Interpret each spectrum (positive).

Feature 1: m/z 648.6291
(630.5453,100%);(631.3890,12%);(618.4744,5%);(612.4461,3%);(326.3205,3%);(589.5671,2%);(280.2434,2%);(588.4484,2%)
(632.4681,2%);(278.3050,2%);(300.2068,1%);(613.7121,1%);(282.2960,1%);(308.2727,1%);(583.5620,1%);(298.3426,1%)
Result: The ion is C42H82NO3+. This scan alone may not settle the call. Some main peaks are unassigned, so the spectrum may be mixed. Elutes at 1472 s.

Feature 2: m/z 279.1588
(149.0235,100%) C8H5O3+;(279.1589,2%) C16H23O4+ precursor;(264.1288,2%)
Result: C16H23O4+; most likely C16H22O4 as [M+H]+. No structure assigned. Likely class: Benzene and substituted derivatives. This scan alone may not settle the call. Elutes at 1475 s.
Possible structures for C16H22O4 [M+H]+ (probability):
Dibutyl phthalate, CCCCOC(=O)c1ccccc1C(=O)OCCCC 0.25
Diisobutyl phthalate, CC(C)COC(=O)c1ccccc1C(=O)OCC(C)C 0.07
Octyl hydrogen phthalate, CCCCCCCCOC(=O)c1ccccc1C(=O)O 0.06
not listed 0.62

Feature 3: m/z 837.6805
(654.6172,100%);(778.6091,44%) C44H86NNaO6P+ (C3H9N lost);(146.9821,11%) C2H5NaO4P+;(837.6838,4%) C47H95N2NaO6P+ precursor;(655.6257,3%);(632.6359,3%);(614.6249,2%);(779.6176,2%)
Result: Likely the lipid SM 42:1;O2 (C47H95N2O6P, [M+Na]+). Elutes at 1478 s.

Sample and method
Sample origin: Homo sapiens
Mass spectrometer: LTQ Velos ETD
Material: blood plasma
Clinical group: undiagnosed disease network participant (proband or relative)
Method: LC-MS/MS lipidomics, positive mode
Dataset: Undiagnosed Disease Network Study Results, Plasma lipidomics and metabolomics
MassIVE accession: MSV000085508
